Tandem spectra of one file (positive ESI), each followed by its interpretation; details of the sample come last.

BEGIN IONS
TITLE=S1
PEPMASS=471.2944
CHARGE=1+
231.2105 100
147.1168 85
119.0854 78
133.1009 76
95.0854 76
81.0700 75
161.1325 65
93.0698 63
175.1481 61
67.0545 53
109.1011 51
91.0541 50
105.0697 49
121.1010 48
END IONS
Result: C25H43O8+; most likely C25H42O8 as [M+H]+. No structure assigned. Estimated probability 0.81. tR 7.0 min.
Chance of each structure for C25H42O8 [M+H]+: methyl (E,9S,12S,13S)-9,12,13-triacetyloxyoctadec-10-enoate, CCCCCC(OC(C)=O)C(C=CC(CCCCCCCC(=O)OC)OC(C)=O)OC(C)=O, p=0.18; methyl 11,12,15-triacetyloxyoctadec-13-enoate, CCCC(C=CC(OC(C)=O)C(CCCCCCCCCC(=O)OC)OC(C)=O)OC(C)=O, p=0.09; something else, p=0.73
Peaks: 67.0545 C5H7+; 81.0700 C6H9+; 91.0541 C7H7+; 93.0698 C7H9+; 95.0854 C7H11+; 105.0697 C8H9+; 109.1011 C8H13+; 119.0854 C9H11+; 121.1010 C9H13+; 147.1168 C11H15+; 161.1325 C12H17+; 175.1481 C13H19+; 231.2105 C17H27+

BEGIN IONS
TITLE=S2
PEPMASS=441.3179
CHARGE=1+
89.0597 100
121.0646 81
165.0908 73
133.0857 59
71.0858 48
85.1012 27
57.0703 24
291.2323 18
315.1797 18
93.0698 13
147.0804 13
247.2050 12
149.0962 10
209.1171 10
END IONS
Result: Tentatively CCCCCCCCCc1ccc(OCCOCCOCCOCCOCCO)cc1 or a related isomer (C25H44O6, [M+H]+). Estimated probability 0.52. tR 7.0 min.
Chance of each structure for C25H44O6 [M+H]+: CCCCCCCCCc1ccc(OCCOCCOCCOCCOCCO)cc1, p=0.28; CCCCCCC(C)(C)c1ccc(OCCOCCOCCOCCOCCO)cc1, p=0.14; something else, p=0.58
Peaks: 57.0703 C4H9+; 71.0858 C5H11+; 85.1012 C6H13+; 93.0698 C7H9+; 121.0646 C8H9O+; 147.0804 C10H11O+; 149.0962 C10H13O+; 165.0908 C10H13O2+; 209.1171 C12H17O3+; 247.2050 C17H27O+; 291.2323 C19H31O2+; 315.1797 C16H27O6+

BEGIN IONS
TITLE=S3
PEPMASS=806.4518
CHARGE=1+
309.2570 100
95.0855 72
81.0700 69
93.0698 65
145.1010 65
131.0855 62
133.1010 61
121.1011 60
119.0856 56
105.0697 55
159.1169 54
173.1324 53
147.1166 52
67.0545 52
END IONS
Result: C39H68NO16+; most likely C39H64O16 as [M+NH4]+. No structure assigned. Class: Steroids and steroid derivatives. Estimated probability 0.79. tR 7.0 min.
Peaks: 67.0545 C5H7+; 81.0700 C6H9+; 93.0698 C7H9+; 95.0855 C7H11+; 105.0697 C8H9+; 119.0856 C9H11+; 121.1011 C9H13+; 131.0855 C10H11+; 145.1010 C11H13+; 147.1166 C11H15+; 159.1169 C12H15+; 173.1324 C13H17+; 309.2570 C23H33+

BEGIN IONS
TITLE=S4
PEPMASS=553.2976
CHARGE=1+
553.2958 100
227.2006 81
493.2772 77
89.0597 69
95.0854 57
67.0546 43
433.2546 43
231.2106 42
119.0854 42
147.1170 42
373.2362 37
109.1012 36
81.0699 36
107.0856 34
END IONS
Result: Losses from the precursor: C2H4O2 to 493.2772, C6H12O6 to 373.2362. By mass alone: 147.1170 C11H15+, 119.0854 C9H11+, 109.1012 C8H13+, 107.0856 C8H11+, 95.0854 C7H11+, 89.0597 C4H9O2+, 81.0699 C6H9+, 67.0546 C5H7+. Possible markers: 89.0597 (polyethylene glycol unit). Candidate ion formulas, none certain: C27H46NaO10+ (score 0.30, explains 100%). tR 7.0 min.

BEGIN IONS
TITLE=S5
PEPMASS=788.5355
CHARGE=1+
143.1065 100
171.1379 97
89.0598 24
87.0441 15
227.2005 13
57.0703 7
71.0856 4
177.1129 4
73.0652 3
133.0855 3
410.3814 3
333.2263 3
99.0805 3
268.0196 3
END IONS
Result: C38H78NO15+; most likely C38H74O15 as [M+NH4]+. No structure assigned. Estimated probability 0.88. tR 7.0 min.
Peaks: 57.0703 C4H9+; 71.0856 C5H11+; 87.0441 C4H7O2+; 89.0598 C4H9O2+; 143.1065 C8H15O2+; 171.1379 C10H19O2+; 227.2005 C14H27O2+

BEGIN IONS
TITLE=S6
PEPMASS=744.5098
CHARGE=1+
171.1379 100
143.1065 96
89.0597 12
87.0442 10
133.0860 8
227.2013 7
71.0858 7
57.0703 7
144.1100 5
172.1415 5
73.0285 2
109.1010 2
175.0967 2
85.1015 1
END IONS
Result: Tentatively CCCCCCCC(=O)OCCOCCOCCOCCOCCOCCOCCOCCOCCOCCOCCOC(=O)CCCCC or a related isomer (C36H70O14, [M+NH4]+). Estimated probability 0.51. tR 7.0 min.
Chance of each structure for C36H70O14 [M+NH4]+: CCCCCCCC(=O)OCCOCCOCCOCCOCCOCCOCCOCCOCCOCCOCCOC(=O)CCCCC, p=0.20; CCCCCC(=O)OCCOCCOCCOCCOCCOCCOCCOCCOCCOCCOCCOC(=O)C(CC)CCCC, p=0.15; something else, p=0.65
Peaks: 57.0703 C4H9+; 71.0858 C5H11+; 87.0442 C4H7O2+; 89.0597 C4H9O2+; 143.1065 C8H15O2+; 171.1379 C10H19O2+; 227.2013 C14H27O2+

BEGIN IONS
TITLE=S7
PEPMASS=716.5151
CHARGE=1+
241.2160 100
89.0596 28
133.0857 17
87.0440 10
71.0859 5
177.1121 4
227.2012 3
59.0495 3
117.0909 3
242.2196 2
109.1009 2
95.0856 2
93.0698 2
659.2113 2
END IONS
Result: Best ion formula, uncertain: C35H74NO13+. This spectrum alone may not be enough to confirm it. Estimated probability 0.52. tR 7.0 min.
Chance of each structure for C35H70O13 [M+NH4]+: CCCCCCCCCCCCCOCCOCCOCCOCCOCCOCCOCCOCCOCCOCCOCC(=O)O, p=0.22; something else, p=0.78
Peaks: 71.0859 C5H11+; 87.0440 C4H7O2+; 89.0596 C4H9O2+; 241.2160 C15H29O2+

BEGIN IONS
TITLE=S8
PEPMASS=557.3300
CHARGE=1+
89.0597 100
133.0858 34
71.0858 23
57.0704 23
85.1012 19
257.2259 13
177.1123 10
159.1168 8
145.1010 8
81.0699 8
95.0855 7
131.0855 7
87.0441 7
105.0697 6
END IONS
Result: By mass alone: 159.1168 C12H15+, 145.1010 C11H13+, 131.0855 C10H11+, 105.0697 C8H9+, 95.0855 C7H11+, 89.0597 C4H9O2+, 87.0441 C4H7O2+, 85.1012 C6H13+, 81.0699 C6H9+, 71.0858 C5H11+, 57.0704 C4H9+. Possible markers: 89.0597 (polyethylene glycol unit). Candidate ion formulas, none certain: C29H49O10+ (score 0.46, explains 97%). tR 7.0 min.

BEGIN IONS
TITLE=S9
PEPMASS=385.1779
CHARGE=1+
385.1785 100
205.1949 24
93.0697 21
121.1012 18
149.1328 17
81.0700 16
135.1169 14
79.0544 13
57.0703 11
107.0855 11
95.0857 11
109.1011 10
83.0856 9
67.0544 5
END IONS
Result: By mass alone: 149.1328 C11H17+, 135.1169 C10H15+, 121.1012 C9H13+, 109.1011 C8H13+, 107.0855 C8H11+, 95.0857 C7H11+, 93.0697 C7H9+, 83.0856 C6H11+, 81.0700 C6H9+, 79.0544 C6H7+, 67.0544 C5H7+, 57.0703 C4H9+. Candidate ion formulas, none certain: C26H25O3+ (score 0.25, explains 98%). tR 7.1 min.

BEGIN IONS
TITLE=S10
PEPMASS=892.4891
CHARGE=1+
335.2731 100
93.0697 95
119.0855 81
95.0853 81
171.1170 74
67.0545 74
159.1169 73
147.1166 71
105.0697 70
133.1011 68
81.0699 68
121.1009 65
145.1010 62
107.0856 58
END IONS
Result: By mass alone: 171.1170 C13H15+, 159.1169 C12H15+, 147.1166 C11H15+, 145.1010 C11H13+, 121.1009 C9H13+, 119.0855 C9H11+, 107.0856 C8H11+, 105.0697 C8H9+, 95.0853 C7H11+, 93.0697 C7H9+, 81.0699 C6H9+, 67.0545 C5H7+. tR 7.1 min.

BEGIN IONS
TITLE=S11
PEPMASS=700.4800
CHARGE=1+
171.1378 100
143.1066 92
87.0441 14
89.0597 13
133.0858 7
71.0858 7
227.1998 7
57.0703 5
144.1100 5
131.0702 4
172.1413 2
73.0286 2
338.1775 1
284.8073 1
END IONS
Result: Tentatively CCCCCCCC(=O)OCCOCCOCCOCCOCCOCCOCCOCCOCCOCCOC(=O)CCCCC or a related isomer (C34H66O13, [M+NH4]+). Class: Fatty Acyls. Estimated probability 0.51. tR 7.1 min.
Chance of each structure for C34H66O13 [M+NH4]+: CCCCCCCC(=O)OCCOCCOCCOCCOCCOCCOCCOCCOCCOCCOC(=O)CCCCC, p=0.24; CCCCCC(=O)OCCOCCOCCOCCOCCOCCOCCOCCOCCOCCOC(=O)C(CC)CCCC, p=0.16; something else, p=0.60
Peaks: 57.0703 C4H9+; 71.0858 C5H11+; 87.0441 C4H7O2+; 89.0597 C4H9O2+; 143.1066 C8H15O2+; 171.1378 C10H19O2+; 227.1998 C14H27O2+

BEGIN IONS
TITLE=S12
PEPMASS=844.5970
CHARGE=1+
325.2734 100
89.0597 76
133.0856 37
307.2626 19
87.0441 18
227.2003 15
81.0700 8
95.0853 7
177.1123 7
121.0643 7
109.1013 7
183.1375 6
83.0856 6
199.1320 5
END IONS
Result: By mass alone: 109.1013 C8H13+, 95.0853 C7H11+, 89.0597 C4H9O2+, 87.0441 C4H7O2+, 83.0856 C6H11+, 81.0700 C6H9+. Possible markers: 89.0597 (polyethylene glycol unit). tR 7.1 min.

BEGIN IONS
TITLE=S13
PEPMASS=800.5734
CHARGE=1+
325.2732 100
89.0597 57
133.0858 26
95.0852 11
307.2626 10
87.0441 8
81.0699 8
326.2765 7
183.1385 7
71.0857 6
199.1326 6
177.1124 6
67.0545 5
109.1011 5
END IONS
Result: Best ion formula, uncertain: C40H82NO14+. Estimated probability 0.58. tR 7.1 min.
Chance of each structure for C40H78O14 [M+NH4]+: CCCCCCC(O)CC=CCCCCCCCC(=O)OCCOCCOCCOCCOCCOCCOCCOCCOCCOCCOCCO (in silico), p=0.19; something else, p=0.81
Peaks: 67.0545 C5H7+; 71.0857 C5H11+; 81.0699 C6H9+; 87.0441 C4H7O2+; 89.0597 C4H9O2+; 95.0852 C7H11+; 109.1011 C8H13+; 177.1124 C8H17O4+; 183.1385 C11H19O2+; 199.1326 C11H19O3+; 307.2626 C20H35O2+; 325.2732 C20H37O3+

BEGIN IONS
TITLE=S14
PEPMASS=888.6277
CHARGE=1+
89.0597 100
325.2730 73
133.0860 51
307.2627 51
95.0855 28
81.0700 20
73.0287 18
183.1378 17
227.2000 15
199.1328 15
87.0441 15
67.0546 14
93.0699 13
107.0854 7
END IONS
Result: By mass alone: 107.0854 C8H11+, 95.0855 C7H11+, 93.0699 C7H9+, 89.0597 C4H9O2+, 87.0441 C4H7O2+, 81.0700 C6H9+, 73.0287 C3H5O2+, 67.0546 C5H7+. Possible markers: 89.0597 (polyethylene glycol unit). tR 7.1 min.

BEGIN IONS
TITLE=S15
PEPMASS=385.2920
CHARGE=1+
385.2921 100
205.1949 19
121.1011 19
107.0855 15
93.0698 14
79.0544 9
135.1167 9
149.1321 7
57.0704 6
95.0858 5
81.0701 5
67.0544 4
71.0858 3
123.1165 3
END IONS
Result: [M+Na]+ of C20H42O5; probably 3,6,9,12-Tetraoxatetracosan-1-ol, CCCCCCCCCCCCOCCOCCOCCOCCO or a near isomer. Another ion of the same compound would help confirm this. Estimated probability 0.84. tR 7.1 min.
Peaks: 57.0704 C4H9+; 67.0544 C5H7+; 71.0858 C5H11+; 79.0544 C6H7+; 81.0701 C6H9+; 93.0698 C7H9+; 95.0858 C7H11+; 107.0855 C8H11+; 121.1011 C9H13+; 123.1165 C9H15+; 135.1167 C10H15+; 149.1321 C11H17+; 205.1949 C15H25+; 385.2921 C20H42NaO5+ (precursor)

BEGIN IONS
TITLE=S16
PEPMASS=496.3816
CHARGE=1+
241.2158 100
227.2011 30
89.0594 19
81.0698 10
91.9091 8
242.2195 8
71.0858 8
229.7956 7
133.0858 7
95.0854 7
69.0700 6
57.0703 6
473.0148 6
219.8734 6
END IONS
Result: Best ion formula, uncertain: C25H54NO8+. A better scan would help confirm this. Estimated probability 0.67. tR 7.2 min.
Chance of each structure for C25H50O8 [M+NH4]+: CCCCCCCCCCCCCOCCOCCOCCOCCOCCOCC(=O)O, p=0.07; CCCCCCCCCCCCCOC(=O)COCCOCCOCCOCCOCCO (in silico), p=0.04; something else, p=0.89
Peaks: 57.0703 C4H9+; 69.0700 C5H9+; 71.0858 C5H11+; 81.0698 C6H9+; 89.0594 C4H9O2+; 95.0854 C7H11+; 227.2011 C14H27O2+; 241.2158 C15H29O2+

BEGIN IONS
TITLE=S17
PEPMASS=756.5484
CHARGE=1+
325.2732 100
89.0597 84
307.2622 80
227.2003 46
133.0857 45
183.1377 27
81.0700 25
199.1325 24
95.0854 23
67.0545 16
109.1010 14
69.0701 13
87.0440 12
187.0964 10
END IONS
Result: Best ion formula, uncertain: C38H78NO13+. Estimated probability 0.53. tR 7.2 min.
Chance of each structure for C38H74O13 [M+NH4]+: CCCCCCC(O)CC=CCCCCCCCC(=O)OCCOCCOCCOCCOCCOCCOCCOCCOCCOCCO (in silico), p=0.11; something else, p=0.89
Peaks: 67.0545 C5H7+; 69.0701 C5H9+; 81.0700 C6H9+; 87.0440 C4H7O2+; 89.0597 C4H9O2+; 95.0854 C7H11+; 109.1010 C8H13+; 183.1377 C11H19O2+; 187.0964 C9H15O4+; 199.1325 C11H19O3+; 227.2003 C14H27O2+; 307.2622 C20H35O2+; 325.2732 C20H37O3+

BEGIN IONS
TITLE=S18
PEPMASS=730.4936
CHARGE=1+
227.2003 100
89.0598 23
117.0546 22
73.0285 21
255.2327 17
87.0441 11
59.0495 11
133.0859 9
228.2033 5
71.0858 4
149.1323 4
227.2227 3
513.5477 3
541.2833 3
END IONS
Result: Tentatively CCCCCCCCCCCC(=O)OCCOCCOCCOCCOCCOCCOCCOCCOCCOCCOCCC(=O)O or a related isomer (C35H68O14, [M+NH4]+). Estimated probability 0.51. tR 7.2 min.
Chance of each structure for C35H68O14 [M+NH4]+: CCCCCCCCCCCC(=O)OCCOCCOCCOCCOCCOCCOCCOCCOCCOCCOCCC(=O)O, p=0.35; CCCCCCCCCCCC(=O)OCCOCCOCCOCCOCCOCCOCCOCCOCCOCCOCC(=O)OC, p=0.18; something else, p=0.47
Peaks: 59.0495 C3H7O+; 71.0858 C5H11+; 73.0285 C3H5O2+; 87.0441 C4H7O2+; 89.0598 C4H9O2+; 117.0546 C5H9O3+; 227.2003 C14H27O2+; 255.2327 C16H31O2+

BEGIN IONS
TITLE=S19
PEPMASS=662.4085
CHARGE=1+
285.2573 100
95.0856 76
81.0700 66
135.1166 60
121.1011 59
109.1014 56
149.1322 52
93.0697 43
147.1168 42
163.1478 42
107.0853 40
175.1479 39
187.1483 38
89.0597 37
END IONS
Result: By mass alone: 163.1478 C12H19+, 149.1322 C11H17+, 147.1168 C11H15+, 135.1166 C10H15+, 121.1011 C9H13+, 109.1014 C8H13+, 107.0853 C8H11+, 95.0856 C7H11+, 93.0697 C7H9+, 89.0597 C4H9O2+, 81.0700 C6H9+. Possible markers: 89.0597 (polyethylene glycol unit). Candidate ion formulas, none certain: C33H60NO12+ (score 0.28, explains 100%). tR 7.2 min.

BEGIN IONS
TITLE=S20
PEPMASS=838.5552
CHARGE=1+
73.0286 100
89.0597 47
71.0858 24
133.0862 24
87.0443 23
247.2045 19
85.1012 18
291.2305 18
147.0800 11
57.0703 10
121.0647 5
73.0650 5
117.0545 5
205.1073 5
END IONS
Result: Best ion formula, uncertain: C42H80NO15+. Estimated probability 0.56. tR 7.2 min.
Peaks: 57.0703 C4H9+; 71.0858 C5H11+; 73.0286 C3H5O2+; 73.0650 C4H9O+; 85.1012 C6H13+; 87.0443 C4H7O2+; 89.0597 C4H9O2+; 117.0545 C5H9O3+; 121.0647 C8H9O+; 147.0800 C10H11O+; 205.1073 C9H17O5+; 247.2045 C17H27O+

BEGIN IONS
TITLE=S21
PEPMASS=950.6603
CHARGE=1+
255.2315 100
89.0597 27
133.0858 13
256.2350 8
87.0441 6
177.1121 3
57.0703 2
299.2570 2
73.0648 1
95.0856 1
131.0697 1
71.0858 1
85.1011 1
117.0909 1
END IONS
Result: [M+NH4]+ of C46H92O18; probably CCCCCCCCCCCCCC(=O)OCCOCCOCCOCCOCCOCCOCCOCCOCCOCCOCCOCCOCCOCCOCCOCCO or a near isomer. Estimated probability 0.75. tR 7.3 min.
Chance of each structure for C46H92O18 [M+NH4]+: CCCCCCCCCCCCCC(=O)OCCOCCOCCOCCOCCOCCOCCOCCOCCOCCOCCOCCOCCOCCOCCOCCO, p=0.75; something else, p=0.25
Peaks: 87.0441 C4H7O2+; 89.0597 C4H9O2+; 255.2315 C16H31O2+

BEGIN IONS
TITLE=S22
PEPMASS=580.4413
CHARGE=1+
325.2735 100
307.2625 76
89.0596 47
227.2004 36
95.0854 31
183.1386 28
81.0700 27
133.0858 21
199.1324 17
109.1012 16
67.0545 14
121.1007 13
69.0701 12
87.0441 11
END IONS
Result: C30H62NO9+; most likely C30H58O9 as [M+NH4]+. No structure assigned. Estimated probability 0.92. tR 7.3 min.
Chance of each structure for C30H58O9 [M+NH4]+: CCCCCCC(O)CC=CCCCCCCCC(=O)OCCOCCOCCOCCOCCOCCO (in silico), p=0.09; CCCCCCCCC1OC1CCCCCCCC(=O)OCCOCCOCCOCCOCCOCCO (in silico), p=0.03; something else, p=0.88
Peaks: 67.0545 C5H7+; 69.0701 C5H9+; 81.0700 C6H9+; 87.0441 C4H7O2+; 89.0596 C4H9O2+; 95.0854 C7H11+; 109.1012 C8H13+; 121.1007 C9H13+; 183.1386 C11H19O2+; 199.1324 C11H19O3+; 227.2004 C14H27O2+; 307.2625 C20H35O2+

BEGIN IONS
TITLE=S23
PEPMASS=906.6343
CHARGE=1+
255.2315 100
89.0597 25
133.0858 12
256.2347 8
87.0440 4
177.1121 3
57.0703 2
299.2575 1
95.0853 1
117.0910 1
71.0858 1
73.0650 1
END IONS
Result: [M+NH4]+ of C44H88O17; probably CCCCCCCCCCCCCC(=O)OCCOCCOCCOCCOCCOCCOCCOCCOCCOCCOCCOCCOCCOCCOCCO or a near isomer. Estimated probability 0.77. tR 7.3 min.
Chance of each structure for C44H88O17 [M+NH4]+: CCCCCCCCCCCCCC(=O)OCCOCCOCCOCCOCCOCCOCCOCCOCCOCCOCCOCCOCCOCCOCCO, p=0.77; something else, p=0.23
Peaks: 87.0440 C4H7O2+; 89.0597 C4H9O2+; 255.2315 C16H31O2+

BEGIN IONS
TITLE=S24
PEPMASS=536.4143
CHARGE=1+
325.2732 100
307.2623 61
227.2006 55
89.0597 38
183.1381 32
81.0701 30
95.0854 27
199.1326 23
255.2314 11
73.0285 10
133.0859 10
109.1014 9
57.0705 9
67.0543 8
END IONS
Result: Best ion formula, uncertain: C28H58NO8+. Estimated probability 0.67. tR 7.3 min.
Peaks: 57.0705 C4H9+; 67.0543 C5H7+; 73.0285 C3H5O2+; 81.0701 C6H9+; 95.0854 C7H11+; 109.1014 C8H13+; 183.1381 C11H19O2+; 199.1326 C11H19O3+; 227.2006 C14H27O2+; 255.2314 C16H31O2+

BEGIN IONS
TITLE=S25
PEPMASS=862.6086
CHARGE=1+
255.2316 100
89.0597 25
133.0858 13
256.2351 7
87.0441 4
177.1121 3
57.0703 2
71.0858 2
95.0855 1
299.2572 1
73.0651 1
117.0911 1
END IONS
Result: [M+NH4]+ of C42H84O16; probably CCCCCCCCCCCCCC(=O)OCCOCCOCCOCCOCCOCCOCCOCCOCCOCCOCCOCCOCCOCCO or a near isomer. Estimated probability 0.77. tR 7.3 min.
Chance of each structure for C42H84O16 [M+NH4]+: CCCCCCCCCCCCCC(=O)OCCOCCOCCOCCOCCOCCOCCOCCOCCOCCOCCOCCOCCOCCO, p=0.77; something else, p=0.23
Peaks: 89.0597 C4H9O2+; 255.2316 C16H31O2+

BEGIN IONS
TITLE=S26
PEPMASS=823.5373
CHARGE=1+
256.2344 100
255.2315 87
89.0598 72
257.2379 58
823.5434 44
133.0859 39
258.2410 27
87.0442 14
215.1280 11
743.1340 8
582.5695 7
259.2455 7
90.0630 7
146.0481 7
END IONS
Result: Ion formula C40H80NaO15+; adduct and structure open. Another ion of the same compound would help confirm this. Estimated probability 0.92. tR 7.3 min.
Peaks: 87.0442 C4H7O2+; 89.0598 C4H9O2+; 215.1280 C11H19O4+; 255.2315 C16H31O2+; 823.5434 C40H80NaO15+ (precursor)

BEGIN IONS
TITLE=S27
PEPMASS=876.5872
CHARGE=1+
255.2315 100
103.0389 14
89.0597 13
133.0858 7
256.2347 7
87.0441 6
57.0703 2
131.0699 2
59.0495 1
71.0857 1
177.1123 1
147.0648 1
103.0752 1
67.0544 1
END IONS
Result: By mass alone: 103.0389 C4H7O3+, 89.0597 C4H9O2+, 87.0441 C4H7O2+. tR 7.3 min.

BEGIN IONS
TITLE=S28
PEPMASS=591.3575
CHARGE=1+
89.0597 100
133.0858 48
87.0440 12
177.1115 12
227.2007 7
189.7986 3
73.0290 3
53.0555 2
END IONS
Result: [M+H]+ of C26H54O14; probably HO-PEG13-OH, OCCOCCOCCOCCOCCOCCOCCOCCOCCOCCOCCOCCOCCO or a near isomer. Estimated probability 0.83. tR 7.3 min.
Chance of each structure for C26H54O14 [M+H]+: HO-PEG13-OH, OCCOCCOCCOCCOCCOCCOCCOCCOCCOCCOCCOCCOCCO, p=0.48; something else, p=0.52
Peaks: 87.0440 C4H7O2+; 89.0597 C4H9O2+; 177.1115 C8H17O4+; 227.2007 C14H27O2+

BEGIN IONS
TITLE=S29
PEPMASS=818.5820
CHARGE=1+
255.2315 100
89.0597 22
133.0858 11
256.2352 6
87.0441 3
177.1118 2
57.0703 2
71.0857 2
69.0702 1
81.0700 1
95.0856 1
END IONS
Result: [M+NH4]+ of C40H80O15; probably CCCCCCCCCCCCCC(=O)OCCOCCOCCOCCOCCOCCOCCOCCOCCOCCOCCOCCOCCO or a near isomer. Class: Fatty Acyls. Estimated probability 0.77. tR 7.3 min.
Chance of each structure for C40H80O15 [M+NH4]+: CCCCCCCCCCCCCC(=O)OCCOCCOCCOCCOCCOCCOCCOCCOCCOCCOCCOCCOCCO, p=0.77; something else, p=0.23
Peaks: 89.0597 C4H9O2+; 255.2315 C16H31O2+

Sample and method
Sample origin: Homo sapiens
Acquired on: Q Exactive
Treatment: baseline (normal sleep)
Material: stool
Extract: ethanol-water (9:1)
Time: visit 2
Method: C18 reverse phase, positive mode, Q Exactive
Title: ONR Primary - Stool
Repository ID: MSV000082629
